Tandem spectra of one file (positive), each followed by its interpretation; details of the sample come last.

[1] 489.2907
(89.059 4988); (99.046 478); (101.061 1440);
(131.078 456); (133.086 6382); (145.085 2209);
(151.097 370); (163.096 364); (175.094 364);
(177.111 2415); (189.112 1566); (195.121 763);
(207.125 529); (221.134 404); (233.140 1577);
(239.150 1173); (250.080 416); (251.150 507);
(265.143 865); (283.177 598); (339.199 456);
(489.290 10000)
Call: Ion formula probably C21H45O12+. RT = 2.4 min.
Possible structures for C21H44O12 [M+H]+ (probability): OCCOCCOCCOCC(COCCOCCOCCO)OCCOCCOCCO 6%; OCCOCCOCC(COCCOCCO)(COCCOCCO)COCCOCCO 4%; something else 90%
Peak assignments: 89.059 = C4H9O2+; 133.086 = C6H13O3+; 145.085 = C7H13O3+; 151.097 = C6H15O4+; 163.096 = C7H15O4+; 177.111 = C8H17O4+; 189.112 = C9H17O4+; 265.143 = C15H21O4+; 339.199 = C15H31O8+; 489.290 = C21H45O12+ precursor

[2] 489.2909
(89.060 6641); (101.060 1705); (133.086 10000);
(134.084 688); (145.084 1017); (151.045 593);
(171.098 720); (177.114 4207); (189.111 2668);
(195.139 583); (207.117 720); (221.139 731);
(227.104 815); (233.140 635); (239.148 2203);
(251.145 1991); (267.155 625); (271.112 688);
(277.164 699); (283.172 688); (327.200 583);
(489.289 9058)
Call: The ion is C21H45O12+. A better scan would help confirm this. RT = 2.4 min.
Possible structures for C21H44O12 [M+H]+ (probability): OCCOCCOCC(COCCOCCO)(COCCOCCO)COCCOCCO 31%; OCCOCCOCCOCC(COCCOCCOCCO)OCCOCCOCCO 6%; COC(O)COCCOCCOCCOCCOCCOCCOCCOCCOCCO 4%; something else 59%
Peak assignments: 89.060 = C4H9O2+; 101.060 = C5H9O2+; 133.086 = C6H13O3+; 189.111 = C9H17O4+; 221.139 = C10H21O5+; 239.148 = C10H23O6+; 327.200 = C14H31O8+; 489.289 = C21H45O12+ precursor

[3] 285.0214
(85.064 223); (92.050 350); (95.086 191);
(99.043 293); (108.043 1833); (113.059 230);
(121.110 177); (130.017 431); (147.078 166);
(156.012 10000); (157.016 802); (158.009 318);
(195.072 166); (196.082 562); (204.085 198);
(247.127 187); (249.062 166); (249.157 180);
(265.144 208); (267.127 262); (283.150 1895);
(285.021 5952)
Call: [M+H]+ of C10H9ClN4O2S, probably Sulfachloropyridazine, Nc1ccc(S(=O)(=O)Nc2ccc(Cl)nn2)cc1. Likely class: Benzene and substituted derivatives. RT = 2.4 min.
Possible structures for C10H9ClN4O2S [M+H]+ (probability): Sulfachloropyridazine, Nc1ccc(S(=O)(=O)Nc2ccc(Cl)nn2)cc1 86%; Sulfaclozine, Nc1ccc(S(=O)(=O)Nc2cncc(Cl)n2)cc1 4%; something else 10%
Peak assignments: 108.043 = C6H6NO+; 130.017 = C4H5ClN3+ (*Nc1ccc(Cl)nn1); 156.012 = C6H6NO2S+ (*S(=O)(=O)c1ccc(N)cc1); 285.021 = C10H10ClN4O2S+ precursor

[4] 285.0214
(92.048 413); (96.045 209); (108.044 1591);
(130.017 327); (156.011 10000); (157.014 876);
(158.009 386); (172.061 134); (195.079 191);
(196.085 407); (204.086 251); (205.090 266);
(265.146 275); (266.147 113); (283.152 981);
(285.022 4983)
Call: [M+H]+ of C10H9ClN4O2S; best candidate, uncertain: Sulfaclozine, Nc1ccc(S(=O)(=O)Nc2cncc(Cl)n2)cc1. Likely class: Benzene and substituted derivatives. A better scan would help confirm this. RT = 2.4 min.
Possible structures for C10H9ClN4O2S [M+H]+ (probability): Sulfaclozine, Nc1ccc(S(=O)(=O)Nc2cncc(Cl)n2)cc1 54%; Sulfachloropyridazine, Nc1ccc(S(=O)(=O)Nc2ccc(Cl)nn2)cc1 32%; something else 14%
Peak assignments: 108.044 = C6H6NO+; 156.011 = C6H6NO2S+; 285.022 = C10H10ClN4O2S+ precursor

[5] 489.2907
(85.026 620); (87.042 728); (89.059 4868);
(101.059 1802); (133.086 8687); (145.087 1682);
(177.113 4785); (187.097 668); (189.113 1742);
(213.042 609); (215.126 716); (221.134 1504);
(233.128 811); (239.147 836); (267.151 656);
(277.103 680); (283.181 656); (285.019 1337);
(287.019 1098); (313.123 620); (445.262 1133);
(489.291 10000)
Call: The ion is C21H45O12+. A better scan would help confirm this. RT = 2.4 min.
Possible structures for C21H44O12 [M+H]+ (probability): OCCOCCOCC(COCCOCCO)(COCCOCCO)COCCOCCO 31%; OCCOCCOCCOCC(COCCOCCOCCO)OCCOCCOCCO 6%; COC(O)COCCOCCOCCOCCOCCOCCOCCOCCOCCO 4%; something else 59%
Peak assignments: 89.059 = C4H9O2+; 101.059 = C5H9O2+; 133.086 = C6H13O3+; 187.097 = C9H15O4+; 445.262 = C19H41O11+; 489.291 = C21H45O12+ precursor

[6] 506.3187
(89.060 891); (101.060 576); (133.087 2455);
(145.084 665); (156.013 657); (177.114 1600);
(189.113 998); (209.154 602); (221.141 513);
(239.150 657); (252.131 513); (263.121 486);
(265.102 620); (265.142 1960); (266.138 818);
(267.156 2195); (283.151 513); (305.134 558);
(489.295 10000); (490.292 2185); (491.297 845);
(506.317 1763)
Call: Ion formula probably C21H48NO12+. This ion alone may not settle the call. RT = 2.4 min

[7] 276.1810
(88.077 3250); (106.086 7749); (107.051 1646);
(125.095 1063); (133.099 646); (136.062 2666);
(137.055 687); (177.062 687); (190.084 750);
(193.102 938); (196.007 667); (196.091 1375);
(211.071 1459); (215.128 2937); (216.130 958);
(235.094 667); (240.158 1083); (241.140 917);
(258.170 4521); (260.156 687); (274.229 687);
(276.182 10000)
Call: Ion C13H26NO5+, likely [M+H]+ of C13H25NO5; structure open. RT = 2.4 min.
Possible structures for C13H25NO5 [M+H]+ (probability): O=C(O)CCCCCCCC(=O)N(CCO)CCO (in silico) 18%; something else 82%
Peak assignments: 106.086 = C4H12NO2+; 125.095 = C8H13O+; 215.128 = C11H19O4+; 240.158 = C13H22NO3+; 258.170 = C13H24NO4+; 276.182 = C13H26NO5+ precursor

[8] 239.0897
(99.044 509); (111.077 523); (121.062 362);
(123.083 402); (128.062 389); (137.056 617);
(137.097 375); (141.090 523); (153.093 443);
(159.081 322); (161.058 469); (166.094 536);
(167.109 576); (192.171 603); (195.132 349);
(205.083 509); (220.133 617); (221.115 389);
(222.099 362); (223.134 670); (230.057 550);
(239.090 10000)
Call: Ion formula probably C10H16NaO5+. A better scan would help confirm this. RT = 2.4 min

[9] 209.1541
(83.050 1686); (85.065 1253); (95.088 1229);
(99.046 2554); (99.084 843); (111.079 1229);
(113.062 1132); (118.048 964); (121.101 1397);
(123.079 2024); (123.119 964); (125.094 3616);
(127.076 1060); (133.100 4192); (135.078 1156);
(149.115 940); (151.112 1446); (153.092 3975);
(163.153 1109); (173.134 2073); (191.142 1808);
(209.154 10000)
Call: The ion is C13H21O2+. RT = 2.4 min

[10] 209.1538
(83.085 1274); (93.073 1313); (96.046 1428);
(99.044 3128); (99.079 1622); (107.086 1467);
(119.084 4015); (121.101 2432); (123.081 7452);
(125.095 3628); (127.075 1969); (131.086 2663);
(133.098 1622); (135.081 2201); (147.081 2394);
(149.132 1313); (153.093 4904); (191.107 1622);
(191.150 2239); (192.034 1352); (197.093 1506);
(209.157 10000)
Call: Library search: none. No formula scored well. Mass differences fit C2H4O2 to 149.132. Fragments with one fitting formula: 149.132 C11H17+, 135.081 C9H11O+, 127.075 C7H11O2+, 123.081 C8H11O+, 121.101 C9H13+, 99.044 C5H7O2+, 83.085 C6H11+. RT = 2.4 min

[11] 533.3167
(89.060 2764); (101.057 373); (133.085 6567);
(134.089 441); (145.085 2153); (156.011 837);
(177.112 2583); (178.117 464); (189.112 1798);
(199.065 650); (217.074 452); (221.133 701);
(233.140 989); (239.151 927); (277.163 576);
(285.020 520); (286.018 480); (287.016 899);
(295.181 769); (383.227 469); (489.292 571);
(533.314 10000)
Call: Ion formula probably C23H49O13+. A better scan would help confirm this. RT = 2.4 min

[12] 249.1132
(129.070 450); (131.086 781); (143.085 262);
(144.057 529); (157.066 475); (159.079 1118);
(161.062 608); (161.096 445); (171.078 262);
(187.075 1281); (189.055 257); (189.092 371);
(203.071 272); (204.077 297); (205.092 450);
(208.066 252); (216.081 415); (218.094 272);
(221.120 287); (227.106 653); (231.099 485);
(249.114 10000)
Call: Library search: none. No formula scored well. Mass differences fit C2H6O to 203.071, C2H4O2 to 189.092. Fragments with one fitting formula: 143.085 C11H11+, 129.070 C10H9+. RT = 2.5 min

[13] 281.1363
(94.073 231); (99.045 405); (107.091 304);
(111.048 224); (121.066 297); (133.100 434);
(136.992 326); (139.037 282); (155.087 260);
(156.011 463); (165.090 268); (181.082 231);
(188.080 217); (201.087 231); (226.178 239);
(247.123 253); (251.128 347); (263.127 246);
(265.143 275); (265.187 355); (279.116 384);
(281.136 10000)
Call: Ion formula probably C13H22NaO5+. This ion alone may not settle the call. RT = 2.5 min

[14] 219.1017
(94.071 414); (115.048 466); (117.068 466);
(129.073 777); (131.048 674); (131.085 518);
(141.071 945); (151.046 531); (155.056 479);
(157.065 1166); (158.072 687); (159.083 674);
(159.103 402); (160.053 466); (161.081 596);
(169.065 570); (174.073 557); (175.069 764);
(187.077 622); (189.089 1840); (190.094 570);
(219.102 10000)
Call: Ion formula probably C13H15O3+. RT = 2.5 min

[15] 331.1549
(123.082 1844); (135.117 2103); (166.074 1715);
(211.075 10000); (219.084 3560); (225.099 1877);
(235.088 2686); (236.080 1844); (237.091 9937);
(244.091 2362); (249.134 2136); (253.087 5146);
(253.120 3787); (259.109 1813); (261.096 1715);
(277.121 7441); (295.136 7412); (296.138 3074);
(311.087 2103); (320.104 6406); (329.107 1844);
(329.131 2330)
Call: The ion is C19H23O5+. A better scan would help confirm this. RT = 2.5 min

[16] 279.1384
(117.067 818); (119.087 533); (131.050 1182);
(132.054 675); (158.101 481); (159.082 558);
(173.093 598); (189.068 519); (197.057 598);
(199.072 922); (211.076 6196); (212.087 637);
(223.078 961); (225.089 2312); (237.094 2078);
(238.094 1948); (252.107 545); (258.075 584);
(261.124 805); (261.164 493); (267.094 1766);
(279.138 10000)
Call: Ion formula probably C19H19O2+. RT = 2.5 min

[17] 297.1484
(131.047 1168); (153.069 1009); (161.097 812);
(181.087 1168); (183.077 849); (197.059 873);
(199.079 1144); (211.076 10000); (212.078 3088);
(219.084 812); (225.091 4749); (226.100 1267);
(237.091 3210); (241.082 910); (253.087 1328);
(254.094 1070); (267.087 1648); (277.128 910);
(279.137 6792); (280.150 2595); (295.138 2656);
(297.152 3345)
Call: Ion formula probably C19H21O3+. RT = 2.5 min

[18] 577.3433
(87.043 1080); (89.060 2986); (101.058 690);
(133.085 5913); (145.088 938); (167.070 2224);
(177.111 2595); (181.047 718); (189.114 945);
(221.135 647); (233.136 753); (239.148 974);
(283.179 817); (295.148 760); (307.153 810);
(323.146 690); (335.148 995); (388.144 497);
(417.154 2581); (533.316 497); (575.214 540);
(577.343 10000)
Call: Ion C25H53O14+, likely [M+H]+ of C25H52O14; structure open. RT = 2.5 min.
Peak assignments: 87.043 = C4H7O2+; 89.060 = C4H9O2+; 133.085 = C6H13O3+; 167.070 = C9H11O3+; 177.111 = C8H17O4+; 239.148 = C10H23O6+; 295.148 = C23H19+; 307.153 = C17H23O5+; 533.316 = C23H49O13+; 577.343 = C25H53O14+ precursor

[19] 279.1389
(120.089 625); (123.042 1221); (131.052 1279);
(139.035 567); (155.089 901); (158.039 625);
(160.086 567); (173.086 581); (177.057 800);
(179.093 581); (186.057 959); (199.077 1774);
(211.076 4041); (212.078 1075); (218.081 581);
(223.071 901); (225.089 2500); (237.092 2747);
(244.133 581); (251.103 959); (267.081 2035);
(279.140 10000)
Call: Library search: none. No formula scored well. Mass differences fit C3H6 to 237.092, C5H8 to 211.076. RT = 2.5 min

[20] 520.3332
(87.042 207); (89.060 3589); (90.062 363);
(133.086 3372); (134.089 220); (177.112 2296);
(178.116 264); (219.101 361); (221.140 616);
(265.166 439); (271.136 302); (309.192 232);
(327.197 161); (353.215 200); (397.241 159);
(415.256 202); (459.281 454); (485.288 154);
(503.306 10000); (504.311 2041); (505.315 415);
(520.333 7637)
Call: [M+NH4]+ of C22H46O12, probably undecaethylene glycol, OCCOCCOCCOCCOCCOCCOCCOCCOCCOCCOCCO. RT = 2.6 min.
Possible structures for C22H46O12 [M+NH4]+ (probability): undecaethylene glycol, OCCOCCOCCOCCOCCOCCOCCOCCOCCOCCOCCO 86%; something else 14%
Peak assignments: 89.060 = C4H9O2+ (*CCOCCO); 133.086 = C6H13O3+ (*CCOCCOCCO); 177.112 = C8H17O4+ (*CCOCCOCCOCCO); 459.281 = C20H43O11+ (*OCCOCCOCCOCCOCCOCCOCCOCCOCCOCCO); 503.306 = C22H47O12+; 520.333 = C22H50NO12+ precursor

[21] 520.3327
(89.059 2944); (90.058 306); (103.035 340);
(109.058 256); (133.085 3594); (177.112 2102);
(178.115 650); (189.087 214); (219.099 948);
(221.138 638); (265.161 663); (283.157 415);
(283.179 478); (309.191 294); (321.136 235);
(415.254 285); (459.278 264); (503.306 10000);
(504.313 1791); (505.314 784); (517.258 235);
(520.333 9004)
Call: [M+NH4]+ of C22H46O12, probably undecaethylene glycol, OCCOCCOCCOCCOCCOCCOCCOCCOCCOCCOCCO. RT = 2.6 min.
Possible structures for C22H46O12 [M+NH4]+ (probability): undecaethylene glycol, OCCOCCOCCOCCOCCOCCOCCOCCOCCOCCOCCO 85%; something else 15%
Peak assignments: 89.059 = C4H9O2+ (*CCOCCO); 133.085 = C6H13O3+ (*CCOCCOCCO); 177.112 = C8H17O4+ (*CCOCCOCCOCCO); 221.138 = C10H21O5+ (*CCOCCOCCOCCOCCO); 503.306 = C22H47O12+; 520.333 = C22H50NO12+ precursor

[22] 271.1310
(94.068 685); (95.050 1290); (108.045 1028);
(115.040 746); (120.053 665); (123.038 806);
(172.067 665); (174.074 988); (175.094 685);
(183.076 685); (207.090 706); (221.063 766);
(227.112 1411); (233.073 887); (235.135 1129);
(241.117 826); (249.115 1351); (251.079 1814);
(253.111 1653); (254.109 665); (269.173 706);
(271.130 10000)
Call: Ion formula probably C15H20NaO3+. A better scan would help confirm this. RT = 2.6 min
